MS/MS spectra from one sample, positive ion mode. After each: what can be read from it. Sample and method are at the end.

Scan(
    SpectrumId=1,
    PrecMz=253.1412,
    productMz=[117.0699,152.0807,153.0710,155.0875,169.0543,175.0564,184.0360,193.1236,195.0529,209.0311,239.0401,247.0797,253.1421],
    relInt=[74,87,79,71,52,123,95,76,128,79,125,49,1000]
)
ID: The ion is C12H22NaO4+. This ion alone may not settle the call. It comes off at 3.2 min.

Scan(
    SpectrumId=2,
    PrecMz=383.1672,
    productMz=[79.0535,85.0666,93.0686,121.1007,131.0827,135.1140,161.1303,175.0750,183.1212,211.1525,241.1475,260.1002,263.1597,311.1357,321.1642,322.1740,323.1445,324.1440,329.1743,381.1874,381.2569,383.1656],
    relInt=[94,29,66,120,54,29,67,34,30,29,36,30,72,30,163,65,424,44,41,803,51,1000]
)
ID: C17H28NaO8+; most likely C17H28O8 as [M+Na]+. No structure assigned. It comes off at 3.3 min.

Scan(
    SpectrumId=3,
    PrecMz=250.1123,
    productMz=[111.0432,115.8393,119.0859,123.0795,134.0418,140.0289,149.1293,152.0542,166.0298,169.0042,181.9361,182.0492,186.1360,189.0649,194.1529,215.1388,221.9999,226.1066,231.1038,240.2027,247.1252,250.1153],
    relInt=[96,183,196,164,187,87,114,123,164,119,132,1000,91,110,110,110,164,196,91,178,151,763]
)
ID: Mass differences fit C5H8 to 182.0492. Fragments with one fitting formula: 119.0859 C9H11+. It comes off at 3.3 min.

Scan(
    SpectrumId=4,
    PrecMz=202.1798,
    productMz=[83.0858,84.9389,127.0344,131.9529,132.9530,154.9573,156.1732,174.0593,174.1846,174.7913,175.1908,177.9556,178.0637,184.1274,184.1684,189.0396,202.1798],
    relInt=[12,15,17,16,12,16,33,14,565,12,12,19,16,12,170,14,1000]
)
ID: C11H24NO2+; most likely C11H23NO2 as [M+H]+. No structure assigned. This scan alone may not settle the call. It comes off at 3.3 min.
Assigned peaks: 202.1798 C11H24NO2+ (precursor); 184.1684 C11H22NO+; 174.1846 C10H24NO+

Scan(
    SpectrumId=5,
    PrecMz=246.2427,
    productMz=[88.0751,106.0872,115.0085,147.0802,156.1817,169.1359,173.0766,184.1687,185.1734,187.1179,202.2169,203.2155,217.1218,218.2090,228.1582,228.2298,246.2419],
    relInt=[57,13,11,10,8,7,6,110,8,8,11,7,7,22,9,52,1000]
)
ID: C14H32NO2+; most likely C14H31NO2 as [M+H]+. No structure assigned. This scan alone may not settle the call. It comes off at 3.3 min.
Ranked candidates: 2-[decyl(2-hydroxyethyl)amino]ethanol, CCCCCCCCCCN(CCO)CCO as [M+H]+ 31%; Myristic acid, CCCCCCCCCCCCCC(=O)O as [M+NH4]+ 9%; something else 60%
Assigned peaks: 246.2419 C14H32NO2+ (precursor); 202.2169 C12H28NO+; 184.1687 C11H22NO+; 88.0751 C4H10NO+

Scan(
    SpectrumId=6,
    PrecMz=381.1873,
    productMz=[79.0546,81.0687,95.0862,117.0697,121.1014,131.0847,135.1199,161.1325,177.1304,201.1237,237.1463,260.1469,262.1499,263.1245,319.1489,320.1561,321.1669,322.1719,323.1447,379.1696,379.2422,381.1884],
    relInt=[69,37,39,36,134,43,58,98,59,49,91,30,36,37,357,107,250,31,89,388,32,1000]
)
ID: Tentative composition C18H30NaO7+. This scan alone may not settle the call. It comes off at 3.3 min.

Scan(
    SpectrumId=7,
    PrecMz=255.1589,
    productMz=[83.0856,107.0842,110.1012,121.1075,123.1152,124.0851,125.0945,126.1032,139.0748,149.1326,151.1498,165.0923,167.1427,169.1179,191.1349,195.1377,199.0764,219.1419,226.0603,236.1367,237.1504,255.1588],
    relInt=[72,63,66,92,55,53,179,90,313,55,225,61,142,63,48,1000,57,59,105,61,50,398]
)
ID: Tentative composition C14H23O4+. It comes off at 3.3 min.
Assigned peaks: 255.1588 C14H23O4+ (precursor); 195.1377 C12H19O2+; 167.1427 C11H19O+; 149.1326 C11H17+; 139.0748 C8H11O2+; 83.0856 C6H11+

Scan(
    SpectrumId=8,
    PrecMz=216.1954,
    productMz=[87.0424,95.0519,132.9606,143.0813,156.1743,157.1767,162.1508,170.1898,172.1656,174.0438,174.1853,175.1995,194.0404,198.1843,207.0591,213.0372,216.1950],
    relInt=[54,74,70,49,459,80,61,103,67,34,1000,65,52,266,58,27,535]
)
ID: C12H26NO2+; most likely C12H25NO2 as [M+H]+. No structure assigned. This scan alone may not settle the call. It comes off at 3.4 min.
Ranked candidates for C12H25NO2 [M+H]+: CC(=O)NCCCCCCCCCCO (in silico) 13%; CCCCCCCCN(CCO)C(C)=O (in silico) 4%; something else 83%
Assigned peaks: 216.1950 C12H26NO2+ (precursor); 198.1843 C12H24NO+; 174.1853 C10H24NO+; 170.1898 C11H24N+; 156.1743 C10H22N+

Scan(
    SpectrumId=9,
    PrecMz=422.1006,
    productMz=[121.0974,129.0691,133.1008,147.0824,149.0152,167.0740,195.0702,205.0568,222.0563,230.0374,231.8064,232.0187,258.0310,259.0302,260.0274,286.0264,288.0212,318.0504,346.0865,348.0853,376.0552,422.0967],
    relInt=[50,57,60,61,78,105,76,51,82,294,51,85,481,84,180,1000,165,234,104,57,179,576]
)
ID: Likely O-Des[2-aminoethyl]-O-carboxymethyl dehydroamlodipine, CCOC(=O)c1c(COCC(=O)O)nc(C)c(C(=O)OC)c1-c1ccccc1Cl (C20H20ClNO7, [M+H]+). Likely class: Benzene and substituted derivatives. It comes off at 3.4 min.
Ranked candidates for C20H20ClNO7 [M+H]+: O-Des[2-aminoethyl]-O-carboxymethyl dehydroamlodipine, CCOC(=O)c1c(COCC(=O)O)nc(C)c(C(=O)OC)c1-c1ccccc1Cl 85%; something else 15%
Assigned peaks: 422.0967 C20H21ClNO7+ (precursor); 318.0504 C16H13ClNO4+; 286.0264 C15H9ClNO3+; 258.0310 C14H9ClNO2+; 230.0374 C13H9ClNO+; 149.0152 C9H6Cl+; 133.1008 C10H13+; 129.0691 C10H9+

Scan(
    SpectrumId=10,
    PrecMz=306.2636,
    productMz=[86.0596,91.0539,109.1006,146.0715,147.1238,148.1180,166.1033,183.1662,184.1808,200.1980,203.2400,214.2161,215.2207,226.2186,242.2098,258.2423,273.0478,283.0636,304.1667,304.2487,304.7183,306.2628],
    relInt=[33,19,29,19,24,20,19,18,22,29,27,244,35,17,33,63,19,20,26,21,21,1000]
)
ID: Tentative composition C16H36NO4+. It comes off at 3.4 min.
Assigned peaks: 306.2628 C16H36NO4+ (precursor); 258.2423 C15H32NO2+; 242.2098 C14H28NO2+; 214.2161 C13H28NO+; 109.1006 C8H13+; 91.0539 C7H7+; 86.0596 C4H8NO+

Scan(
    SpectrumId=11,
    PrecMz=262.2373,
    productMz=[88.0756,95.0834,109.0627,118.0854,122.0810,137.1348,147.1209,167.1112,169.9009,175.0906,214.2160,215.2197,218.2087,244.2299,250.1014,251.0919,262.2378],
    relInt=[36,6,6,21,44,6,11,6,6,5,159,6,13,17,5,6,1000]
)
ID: Tentative composition C14H32NO3+. This scan alone may not settle the call. It comes off at 3.4 min.
Assigned peaks: 262.2378 C14H32NO3+ (precursor); 214.2160 C13H28NO+; 122.0810 C4H12NO3+; 118.0854 C5H12NO2+; 88.0756 C4H10NO+

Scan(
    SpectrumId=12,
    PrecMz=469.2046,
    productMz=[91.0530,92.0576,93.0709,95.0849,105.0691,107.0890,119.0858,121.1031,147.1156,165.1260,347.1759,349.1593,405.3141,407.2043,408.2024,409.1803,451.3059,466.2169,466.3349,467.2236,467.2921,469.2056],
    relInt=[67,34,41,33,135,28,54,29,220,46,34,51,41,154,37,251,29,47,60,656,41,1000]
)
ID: Fragments with one fitting formula: 119.0858 C9H11+, 105.0691 C8H9+, 95.0849 C7H11+. It comes off at 3.4 min.

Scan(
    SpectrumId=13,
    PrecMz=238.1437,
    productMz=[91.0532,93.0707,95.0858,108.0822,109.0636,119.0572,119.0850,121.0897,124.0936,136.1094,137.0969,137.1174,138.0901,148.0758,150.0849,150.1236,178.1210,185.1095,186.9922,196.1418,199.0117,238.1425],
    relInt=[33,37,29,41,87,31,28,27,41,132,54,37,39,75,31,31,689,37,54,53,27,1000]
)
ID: The ion is C13H20NO3+. This scan alone may not settle the call. It comes off at 3.4 min.

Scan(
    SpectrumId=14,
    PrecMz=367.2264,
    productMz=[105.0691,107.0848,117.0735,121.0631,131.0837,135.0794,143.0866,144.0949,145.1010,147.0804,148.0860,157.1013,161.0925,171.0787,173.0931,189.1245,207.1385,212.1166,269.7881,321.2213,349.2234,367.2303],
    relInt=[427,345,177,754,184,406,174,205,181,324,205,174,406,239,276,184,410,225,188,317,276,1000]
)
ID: Mass differences fit CH2O2 to 321.2213. Fragments with one fitting formula: 157.1013 C12H13+, 148.0860 C8H10N3+, 145.1010 C11H13+, 107.0848 C8H11+, 105.0691 C8H9+. It comes off at 3.4 min.

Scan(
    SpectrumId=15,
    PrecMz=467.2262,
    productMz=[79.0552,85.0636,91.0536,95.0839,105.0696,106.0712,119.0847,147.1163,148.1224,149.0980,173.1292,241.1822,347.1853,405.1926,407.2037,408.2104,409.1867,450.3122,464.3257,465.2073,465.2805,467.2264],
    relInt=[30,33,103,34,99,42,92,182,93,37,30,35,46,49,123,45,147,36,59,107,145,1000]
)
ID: Tentative composition C22H36NaO9+. This scan alone may not settle the call. It comes off at 3.4 min.

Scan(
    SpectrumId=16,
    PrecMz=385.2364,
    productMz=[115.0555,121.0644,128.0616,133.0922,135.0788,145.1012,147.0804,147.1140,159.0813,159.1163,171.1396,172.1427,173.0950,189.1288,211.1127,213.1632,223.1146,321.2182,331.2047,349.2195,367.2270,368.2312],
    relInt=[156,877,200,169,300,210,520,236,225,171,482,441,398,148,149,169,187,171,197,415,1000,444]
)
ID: Tentative composition C24H33O4+. It comes off at 3.5 min.

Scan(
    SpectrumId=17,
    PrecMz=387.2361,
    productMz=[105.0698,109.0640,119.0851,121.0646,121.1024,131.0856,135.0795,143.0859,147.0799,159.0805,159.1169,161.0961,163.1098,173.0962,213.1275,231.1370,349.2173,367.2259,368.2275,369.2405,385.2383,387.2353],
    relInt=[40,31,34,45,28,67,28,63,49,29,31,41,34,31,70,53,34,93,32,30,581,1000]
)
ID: Fragments with one fitting formula: 159.1169 C12H15+, 143.0859 C11H11+, 131.0856 C10H11+, 121.0646 C8H9O+, 119.0851 C9H11+, 105.0698 C8H9+. It comes off at 3.5 min.

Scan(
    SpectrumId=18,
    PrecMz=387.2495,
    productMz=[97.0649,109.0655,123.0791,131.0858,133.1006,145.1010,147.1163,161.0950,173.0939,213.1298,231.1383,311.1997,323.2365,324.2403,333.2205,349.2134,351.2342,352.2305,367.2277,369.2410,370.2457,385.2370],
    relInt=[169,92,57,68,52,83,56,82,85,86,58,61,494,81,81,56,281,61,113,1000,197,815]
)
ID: Fragments with one fitting formula: 147.1163 C11H15+, 145.1010 C11H13+, 133.1006 C10H13+, 131.0858 C10H11+, 97.0649 C6H9O+. It comes off at 3.5 min.

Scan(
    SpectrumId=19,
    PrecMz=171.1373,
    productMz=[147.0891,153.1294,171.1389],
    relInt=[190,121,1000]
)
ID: Tentative composition C10H19O2+. This scan alone may not settle the call. It comes off at 3.6 min.

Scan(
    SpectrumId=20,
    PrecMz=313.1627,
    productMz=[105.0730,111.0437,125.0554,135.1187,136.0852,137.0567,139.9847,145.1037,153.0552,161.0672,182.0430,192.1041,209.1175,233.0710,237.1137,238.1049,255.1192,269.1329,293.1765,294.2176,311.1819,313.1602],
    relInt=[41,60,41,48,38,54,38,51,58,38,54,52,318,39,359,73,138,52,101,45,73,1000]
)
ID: Tentative composition C14H26NaO6+. It comes off at 3.6 min.

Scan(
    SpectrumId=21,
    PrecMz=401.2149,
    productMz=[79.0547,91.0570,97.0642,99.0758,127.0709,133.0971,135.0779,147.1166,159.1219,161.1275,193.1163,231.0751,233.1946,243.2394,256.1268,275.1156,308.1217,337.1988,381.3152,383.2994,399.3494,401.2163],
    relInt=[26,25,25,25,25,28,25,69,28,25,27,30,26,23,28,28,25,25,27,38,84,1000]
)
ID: The ion is C18H34NaO8+. This scan alone may not settle the call. It comes off at 3.6 min.

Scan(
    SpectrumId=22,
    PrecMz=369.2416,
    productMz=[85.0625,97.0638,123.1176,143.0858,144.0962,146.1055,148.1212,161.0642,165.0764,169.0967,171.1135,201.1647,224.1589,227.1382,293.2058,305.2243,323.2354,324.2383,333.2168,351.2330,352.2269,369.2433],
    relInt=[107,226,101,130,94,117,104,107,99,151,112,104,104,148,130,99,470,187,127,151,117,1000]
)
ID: Tentative composition C24H33O3+. It comes off at 3.6 min.

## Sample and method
Sample origin: Homo sapiens
Mass spectrometer: maXis
Treatment: diet with fewer than 10 types of plants
Method: maXis QTOF LC-MS
Study: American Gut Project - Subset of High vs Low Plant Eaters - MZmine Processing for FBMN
